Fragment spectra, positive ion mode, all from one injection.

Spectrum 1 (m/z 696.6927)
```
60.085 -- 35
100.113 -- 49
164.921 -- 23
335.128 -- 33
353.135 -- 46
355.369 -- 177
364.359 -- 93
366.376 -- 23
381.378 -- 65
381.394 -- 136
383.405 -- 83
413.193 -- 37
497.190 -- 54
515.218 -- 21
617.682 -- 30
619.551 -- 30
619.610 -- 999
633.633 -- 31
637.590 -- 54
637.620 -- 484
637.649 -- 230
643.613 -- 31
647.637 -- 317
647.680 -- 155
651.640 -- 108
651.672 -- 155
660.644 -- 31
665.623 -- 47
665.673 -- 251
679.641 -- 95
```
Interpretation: Losses from the precursor: CH3NO to 651.672, C2H7N to 651.640, C3H9N to 637.620. Tentative formulas, best first: C44H90NO4+, score 0.23. RT = 832 s

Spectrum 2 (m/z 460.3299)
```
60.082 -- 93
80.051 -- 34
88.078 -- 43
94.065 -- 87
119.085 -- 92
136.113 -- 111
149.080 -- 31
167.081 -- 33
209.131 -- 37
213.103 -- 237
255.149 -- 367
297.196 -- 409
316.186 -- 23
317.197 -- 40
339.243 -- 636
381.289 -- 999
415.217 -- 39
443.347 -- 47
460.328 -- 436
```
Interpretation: Small ions: 136.113 C9H14N+, 60.082 C3H10N+. RT = 832 s

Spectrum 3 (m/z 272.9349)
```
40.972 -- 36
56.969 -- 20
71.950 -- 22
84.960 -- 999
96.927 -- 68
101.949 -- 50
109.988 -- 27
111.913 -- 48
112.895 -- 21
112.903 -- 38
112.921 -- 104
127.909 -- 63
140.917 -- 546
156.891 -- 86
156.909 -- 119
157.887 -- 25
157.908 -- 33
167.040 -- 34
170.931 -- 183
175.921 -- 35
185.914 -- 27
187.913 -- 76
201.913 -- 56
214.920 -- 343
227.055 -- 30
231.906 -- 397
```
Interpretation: Reads as inorganic or metal-containing ion. Confidence 0.80. RT = 851 s

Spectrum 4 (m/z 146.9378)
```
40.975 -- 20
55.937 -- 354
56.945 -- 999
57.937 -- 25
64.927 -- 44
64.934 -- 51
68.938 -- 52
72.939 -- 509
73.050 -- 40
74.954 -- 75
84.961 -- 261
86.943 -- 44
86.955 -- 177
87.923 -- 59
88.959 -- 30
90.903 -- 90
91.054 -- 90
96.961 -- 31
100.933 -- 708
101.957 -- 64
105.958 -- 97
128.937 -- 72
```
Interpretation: Reads as inorganic or metal-containing ion. Confidence 0.80. RT = 857 s

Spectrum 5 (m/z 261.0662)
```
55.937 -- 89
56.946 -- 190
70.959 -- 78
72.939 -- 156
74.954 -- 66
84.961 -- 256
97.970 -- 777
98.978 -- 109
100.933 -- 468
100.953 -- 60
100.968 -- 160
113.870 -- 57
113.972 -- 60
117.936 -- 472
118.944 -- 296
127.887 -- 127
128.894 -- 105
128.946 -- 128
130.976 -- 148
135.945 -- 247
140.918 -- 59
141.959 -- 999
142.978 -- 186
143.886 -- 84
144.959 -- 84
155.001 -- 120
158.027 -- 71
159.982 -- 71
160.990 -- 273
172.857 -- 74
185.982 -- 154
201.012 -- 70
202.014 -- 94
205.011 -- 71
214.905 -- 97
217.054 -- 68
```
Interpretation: Reads as inorganic or metal-containing ion. Confidence 0.80. RT = 860 s

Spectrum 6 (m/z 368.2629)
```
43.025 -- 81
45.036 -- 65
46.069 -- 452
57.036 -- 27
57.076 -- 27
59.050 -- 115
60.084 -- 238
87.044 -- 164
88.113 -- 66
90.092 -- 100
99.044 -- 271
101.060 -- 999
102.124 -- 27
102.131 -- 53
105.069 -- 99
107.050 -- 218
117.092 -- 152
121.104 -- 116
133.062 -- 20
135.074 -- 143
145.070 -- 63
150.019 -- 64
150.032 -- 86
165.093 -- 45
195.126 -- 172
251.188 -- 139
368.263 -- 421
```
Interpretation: Small ions: 107.050 C7H7O+, 90.092 C4H12NO+, 88.113 C5H14N+, 87.044 C4H7O2+, 59.050 C3H7O+. RT = 829 s

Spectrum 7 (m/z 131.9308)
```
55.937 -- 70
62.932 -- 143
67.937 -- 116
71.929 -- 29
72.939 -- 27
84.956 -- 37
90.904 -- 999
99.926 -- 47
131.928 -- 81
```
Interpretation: Reads as inorganic or metal-containing ion. Confidence 0.80. RT = 852 s

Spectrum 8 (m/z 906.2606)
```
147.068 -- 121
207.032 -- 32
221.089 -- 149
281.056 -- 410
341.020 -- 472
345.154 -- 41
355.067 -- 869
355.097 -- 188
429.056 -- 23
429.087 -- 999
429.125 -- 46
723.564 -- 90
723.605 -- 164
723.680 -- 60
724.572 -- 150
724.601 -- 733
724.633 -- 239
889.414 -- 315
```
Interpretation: Reads as siloxane background ion. Confidence 0.95. RT = 835 s

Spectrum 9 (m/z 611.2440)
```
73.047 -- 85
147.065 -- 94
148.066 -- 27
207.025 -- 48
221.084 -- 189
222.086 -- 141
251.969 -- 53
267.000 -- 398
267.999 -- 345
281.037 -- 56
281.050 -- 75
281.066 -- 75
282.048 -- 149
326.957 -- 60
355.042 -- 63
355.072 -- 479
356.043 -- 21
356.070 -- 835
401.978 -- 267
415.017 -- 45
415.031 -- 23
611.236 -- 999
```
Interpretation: Reads as siloxane background ion. Confidence 0.95. RT = 841 s

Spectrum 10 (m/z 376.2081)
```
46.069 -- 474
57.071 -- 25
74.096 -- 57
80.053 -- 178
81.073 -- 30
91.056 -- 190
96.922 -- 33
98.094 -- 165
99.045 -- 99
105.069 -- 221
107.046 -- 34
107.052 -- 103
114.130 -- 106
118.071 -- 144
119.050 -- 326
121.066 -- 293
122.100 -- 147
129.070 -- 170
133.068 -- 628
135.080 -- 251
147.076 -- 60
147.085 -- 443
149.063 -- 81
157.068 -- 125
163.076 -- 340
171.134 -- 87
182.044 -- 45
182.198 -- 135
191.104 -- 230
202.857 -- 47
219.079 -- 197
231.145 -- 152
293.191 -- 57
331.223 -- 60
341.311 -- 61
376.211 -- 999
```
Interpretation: Small ions: 147.076 C5H11N2O3+, 129.070 C10H9+, 74.096 C4H12N+. RT = 831 s

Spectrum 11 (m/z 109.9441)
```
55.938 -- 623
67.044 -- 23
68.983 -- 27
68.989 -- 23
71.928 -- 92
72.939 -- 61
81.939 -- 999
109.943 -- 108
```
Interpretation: Reads as inorganic or metal-containing ion. Confidence 0.80. RT = 855 s

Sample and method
Source given for the study: unidentified soil organisms
Acquired on: TripleTOF 5600
Material: soil
Method: positive mode, TripleTOF 5600
Dataset: Nitrogen deposition soil samples
Accession: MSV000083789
